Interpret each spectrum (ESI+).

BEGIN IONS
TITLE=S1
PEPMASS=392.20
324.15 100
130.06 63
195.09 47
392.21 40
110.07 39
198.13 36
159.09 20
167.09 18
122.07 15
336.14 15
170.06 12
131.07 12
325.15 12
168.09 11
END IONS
Tentatively Roquefortine D, C=CC(C)(C)C12CC3C(=O)NC(Cc4cnc[nH]4)C(=O)N3C1Nc1ccccc12 or a related isomer (C22H25N5O2, [M+H]+). Likely class: Indoles and derivatives. Estimated probability 0.51. Eluted at 2.5 min.
Chance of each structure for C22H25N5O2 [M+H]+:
  0.51 Roquefortine D, C=CC(C)(C)C12CC3C(=O)NC(Cc4cnc[nH]4)C(=O)N3C1Nc1ccccc12
  0.12 CC(C)=CCC12CC3C(=O)NC(Cc4cnc[nH]4)C(=O)N3C1Nc1ccccc12
  0.06 CC(C)=CCc1[nH]c2ccccc2c1CC1NC(=O)C(Cc2cnc[nH]2)NC1=O
  0.31 other

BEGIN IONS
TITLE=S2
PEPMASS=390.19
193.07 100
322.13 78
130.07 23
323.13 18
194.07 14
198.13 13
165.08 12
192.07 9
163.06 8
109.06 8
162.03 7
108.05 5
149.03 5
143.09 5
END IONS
[M+H]+ of C22H23N5O2, probably Roquefortine C, C=CC(C)(C)C12CC3C(O)=NC(=Cc4cnc[nH]4)C(=O)N3C1Nc1ccccc12. Estimated probability 0.87. Eluted at 2.8 min.
Chance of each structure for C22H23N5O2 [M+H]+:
  0.87 Roquefortine C, C=CC(C)(C)C12CC3C(O)=NC(=Cc4cnc[nH]4)C(=O)N3C1Nc1ccccc12
  0.13 other

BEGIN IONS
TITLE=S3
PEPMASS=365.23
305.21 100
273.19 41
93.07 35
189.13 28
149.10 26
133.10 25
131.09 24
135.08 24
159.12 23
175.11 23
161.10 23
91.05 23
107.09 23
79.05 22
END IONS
Likely formula C21H32O5 ([M+H]+, ion C21H33O5+). Estimated probability 0.76. Eluted at 3.8 min.

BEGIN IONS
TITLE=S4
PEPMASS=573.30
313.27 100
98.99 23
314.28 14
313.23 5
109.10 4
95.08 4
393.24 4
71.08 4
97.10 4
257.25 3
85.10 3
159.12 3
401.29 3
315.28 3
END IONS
A weak lead: LPI 16:0, C25H49O12P, [M+H]+. Estimated probability 0.69. Eluted at 3.8 min.

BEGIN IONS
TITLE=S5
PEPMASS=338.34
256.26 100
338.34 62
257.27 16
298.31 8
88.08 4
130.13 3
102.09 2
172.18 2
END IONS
Likely N-cyclohexylhexadecanamide, CCCCCCCCCCCCCCCC(=O)NC1CCCCC1 or a close isomer (C22H43NO, [M+H]+). Likely class: Fatty Acyls. Estimated probability 0.74. Eluted at 5.2 min.
Chance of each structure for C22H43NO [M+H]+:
  0.74 N-cyclohexylhexadecanamide, CCCCCCCCCCCCCCCC(=O)NC1CCCCC1
  0.26 other

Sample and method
Instrument: Maxis II HD Bruker q-TOF
Sample metadata: run type: standard
Study: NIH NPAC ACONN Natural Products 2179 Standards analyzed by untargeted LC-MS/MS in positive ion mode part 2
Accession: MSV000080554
